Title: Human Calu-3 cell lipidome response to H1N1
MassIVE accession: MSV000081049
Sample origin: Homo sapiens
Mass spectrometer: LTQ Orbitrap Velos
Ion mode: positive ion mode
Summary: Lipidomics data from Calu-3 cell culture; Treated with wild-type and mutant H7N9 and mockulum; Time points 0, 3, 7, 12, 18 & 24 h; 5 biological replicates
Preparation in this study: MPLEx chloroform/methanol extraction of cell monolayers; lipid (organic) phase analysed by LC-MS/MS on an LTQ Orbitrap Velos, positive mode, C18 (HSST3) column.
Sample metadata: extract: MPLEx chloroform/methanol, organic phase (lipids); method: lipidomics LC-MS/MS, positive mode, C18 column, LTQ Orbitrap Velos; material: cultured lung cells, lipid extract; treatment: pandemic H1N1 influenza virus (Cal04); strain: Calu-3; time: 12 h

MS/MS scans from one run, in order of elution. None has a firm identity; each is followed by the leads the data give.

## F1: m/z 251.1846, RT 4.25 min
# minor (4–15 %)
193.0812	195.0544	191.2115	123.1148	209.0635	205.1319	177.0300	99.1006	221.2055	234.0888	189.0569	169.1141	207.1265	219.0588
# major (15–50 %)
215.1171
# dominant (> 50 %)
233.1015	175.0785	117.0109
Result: Ion formula probably C12H27O5+. A better scan would help confirm this. Some main peaks are unassigned, so the spectrum may be mixed.

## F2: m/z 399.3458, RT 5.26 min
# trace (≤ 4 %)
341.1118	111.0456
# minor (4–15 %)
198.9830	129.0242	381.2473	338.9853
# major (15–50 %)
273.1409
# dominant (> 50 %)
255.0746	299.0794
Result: The ion is C24H47O4+. A better scan would help confirm this. Some main peaks are unassigned, so the spectrum may be mixed.

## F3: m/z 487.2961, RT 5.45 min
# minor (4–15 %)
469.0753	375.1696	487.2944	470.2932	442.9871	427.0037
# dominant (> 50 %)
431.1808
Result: The ion is C29H44O4P+. A better scan would help confirm this. Some main peaks are unassigned, so the spectrum may be mixed.

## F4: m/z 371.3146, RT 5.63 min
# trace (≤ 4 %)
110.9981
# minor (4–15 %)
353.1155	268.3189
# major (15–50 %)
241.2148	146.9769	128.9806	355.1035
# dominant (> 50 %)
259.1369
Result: The ion is C22H43O4+. A better scan would help confirm this. Some main peaks are unassigned, so the spectrum may be mixed.

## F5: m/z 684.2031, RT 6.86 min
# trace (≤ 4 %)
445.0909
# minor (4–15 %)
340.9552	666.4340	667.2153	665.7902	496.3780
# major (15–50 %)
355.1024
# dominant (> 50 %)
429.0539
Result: Reads as siloxane background ion. A better scan would help confirm this. Estimated probability 0.93.

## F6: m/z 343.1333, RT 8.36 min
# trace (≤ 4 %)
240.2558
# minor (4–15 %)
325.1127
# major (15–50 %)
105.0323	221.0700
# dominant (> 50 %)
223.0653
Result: Formula: undetermined. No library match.

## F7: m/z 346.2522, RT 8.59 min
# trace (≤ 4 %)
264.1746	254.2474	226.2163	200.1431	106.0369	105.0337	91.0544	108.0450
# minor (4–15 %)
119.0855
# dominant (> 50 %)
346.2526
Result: Small ions: 119.0855 C9H11+, 108.0450 C6H6NO+, 91.0544 C7H7+. Candidate ion formulas, none certain: C17H36N3O2S+ 0.15. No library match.

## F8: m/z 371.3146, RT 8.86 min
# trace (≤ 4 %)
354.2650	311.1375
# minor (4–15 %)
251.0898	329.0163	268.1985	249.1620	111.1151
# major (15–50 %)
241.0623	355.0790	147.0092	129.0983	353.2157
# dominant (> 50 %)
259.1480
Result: The ion is C22H43O4+. A better scan would help confirm this. Some main peaks are unassigned, so the spectrum may be mixed.

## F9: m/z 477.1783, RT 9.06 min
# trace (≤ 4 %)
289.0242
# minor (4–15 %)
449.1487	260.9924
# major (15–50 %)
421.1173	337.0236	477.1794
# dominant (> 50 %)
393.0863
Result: Precursor loses C2H4 to 449.1487, C4H8 to 421.1173. Candidate ion formulas, none certain: C21H33O10S+ 0.65. If right, neutral C21H32O10S, [M+H]+. Assuming C21H33O10S+: main product ions: 449.1487 C19H29O10S+, 421.1173 C17H25O10S+, 393.0863 C15H21O10S+, 337.0236 C11H13O10S+, 260.9924 C5H9O10S+. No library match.

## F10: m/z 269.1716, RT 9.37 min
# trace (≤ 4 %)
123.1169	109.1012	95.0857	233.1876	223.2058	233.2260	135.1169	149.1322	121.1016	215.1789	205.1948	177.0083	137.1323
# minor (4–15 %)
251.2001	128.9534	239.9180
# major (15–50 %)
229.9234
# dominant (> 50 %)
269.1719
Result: Formula: undetermined. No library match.

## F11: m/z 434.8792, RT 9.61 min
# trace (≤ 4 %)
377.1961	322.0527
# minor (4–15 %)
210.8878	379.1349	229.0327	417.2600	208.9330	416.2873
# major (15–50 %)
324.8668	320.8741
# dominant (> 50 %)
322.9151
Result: Reads as inorganic or metal-containing ion. A better scan would help confirm this. Estimated probability 0.76.

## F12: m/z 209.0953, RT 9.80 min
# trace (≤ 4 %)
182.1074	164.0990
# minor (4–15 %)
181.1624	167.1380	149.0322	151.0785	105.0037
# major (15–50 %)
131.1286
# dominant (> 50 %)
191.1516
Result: Ion formula probably C15H13O+. A better scan would help confirm this. Some main peaks are unassigned, so the spectrum may be mixed.

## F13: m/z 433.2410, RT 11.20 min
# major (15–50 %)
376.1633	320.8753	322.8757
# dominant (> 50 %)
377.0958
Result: Ion formula probably C28H34ClN2+. Some main peaks are unassigned, so the spectrum may be mixed.

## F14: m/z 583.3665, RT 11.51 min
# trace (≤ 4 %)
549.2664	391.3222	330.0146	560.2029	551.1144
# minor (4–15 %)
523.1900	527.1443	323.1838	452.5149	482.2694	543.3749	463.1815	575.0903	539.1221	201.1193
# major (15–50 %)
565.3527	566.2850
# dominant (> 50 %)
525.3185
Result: Candidate ion formulas, none certain: C35H51O7+ 0.32. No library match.

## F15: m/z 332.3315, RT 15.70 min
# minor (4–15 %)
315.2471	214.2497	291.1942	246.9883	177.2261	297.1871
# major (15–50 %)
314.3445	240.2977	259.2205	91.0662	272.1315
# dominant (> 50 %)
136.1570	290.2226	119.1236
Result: The ion is C23H42N+. A better scan would help confirm this.

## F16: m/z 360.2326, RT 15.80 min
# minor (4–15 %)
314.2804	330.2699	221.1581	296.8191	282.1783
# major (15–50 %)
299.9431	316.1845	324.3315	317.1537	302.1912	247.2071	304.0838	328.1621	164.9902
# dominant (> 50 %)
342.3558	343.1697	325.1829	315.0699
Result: Formula: undetermined. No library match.

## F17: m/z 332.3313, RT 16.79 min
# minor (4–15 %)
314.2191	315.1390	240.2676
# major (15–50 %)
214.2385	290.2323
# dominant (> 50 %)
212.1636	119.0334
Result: The ion is C23H42N+. A better scan would help confirm this.

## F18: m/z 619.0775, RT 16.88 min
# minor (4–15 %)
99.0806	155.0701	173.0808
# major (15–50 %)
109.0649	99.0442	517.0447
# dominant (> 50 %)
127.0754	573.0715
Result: Precursor loses CH2O2 to 573.0715. Candidate ion formulas, none certain: C16H28O23P+ 0.88; C23H23O20+ 0.08. If right, neutral C16H27O23P, [M+H]+. Assuming C16H28O23P+: assigned ions: 573.0715 C15H26O21P+, 517.0447 C12H22O20P+, 173.0808 C8H13O4+, 155.0701 C8H11O3+, 127.0754 C7H11O2+, 109.0649 C7H9O+, 99.0806 C6H11O+, 99.0442 C5H7O2+. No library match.

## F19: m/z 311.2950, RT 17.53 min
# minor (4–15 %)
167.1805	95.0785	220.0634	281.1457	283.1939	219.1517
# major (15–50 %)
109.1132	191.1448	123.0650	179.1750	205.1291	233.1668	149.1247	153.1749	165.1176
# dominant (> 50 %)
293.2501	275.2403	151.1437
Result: Ion formula probably C20H39O2+. Some main peaks are unassigned, so the spectrum may be mixed.

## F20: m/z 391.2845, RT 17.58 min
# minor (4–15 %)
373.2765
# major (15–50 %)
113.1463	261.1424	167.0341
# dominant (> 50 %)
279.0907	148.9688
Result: Ion formula probably C24H39O4+. Some main peaks are unassigned, so the spectrum may be mixed.

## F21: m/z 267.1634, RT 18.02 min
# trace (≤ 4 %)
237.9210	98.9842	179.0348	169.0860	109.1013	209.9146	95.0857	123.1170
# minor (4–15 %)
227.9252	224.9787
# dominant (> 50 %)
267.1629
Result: Small ions: 123.1170 C9H15+, 109.1013 C8H13+, 95.0857 C7H11+. Formula: undetermined. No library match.

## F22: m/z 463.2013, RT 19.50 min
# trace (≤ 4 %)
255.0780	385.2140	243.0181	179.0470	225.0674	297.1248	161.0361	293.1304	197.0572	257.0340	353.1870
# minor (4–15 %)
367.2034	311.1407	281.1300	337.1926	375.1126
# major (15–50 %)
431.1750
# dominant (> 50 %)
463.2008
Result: Precursor loses CH4O to 431.1750. Candidate ion formulas, none certain: C21H37O7P2+ 0.18. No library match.

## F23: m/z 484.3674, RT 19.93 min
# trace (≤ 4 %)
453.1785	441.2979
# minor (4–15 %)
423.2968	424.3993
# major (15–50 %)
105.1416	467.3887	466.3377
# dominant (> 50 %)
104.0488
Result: Tentatively the lipid LPC O-16:0 (C24H52NO6P, [M+H]+). What was isolated is the M+2 isotope of that ion. Estimated probability 0.51.

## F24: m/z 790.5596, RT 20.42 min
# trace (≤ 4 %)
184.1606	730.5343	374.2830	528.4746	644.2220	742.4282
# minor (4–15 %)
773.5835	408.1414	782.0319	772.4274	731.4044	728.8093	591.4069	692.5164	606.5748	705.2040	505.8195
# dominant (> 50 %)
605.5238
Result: Ion formula probably C42H81NO10P+. Estimated probability 0.55.
Annotated peaks: m/z 408.1414 C16H27NO9P+

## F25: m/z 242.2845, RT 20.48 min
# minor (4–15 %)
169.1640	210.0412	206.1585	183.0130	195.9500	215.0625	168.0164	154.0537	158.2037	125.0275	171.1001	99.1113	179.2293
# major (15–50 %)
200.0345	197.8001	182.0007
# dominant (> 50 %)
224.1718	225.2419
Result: Ion formula probably C16H36N+.
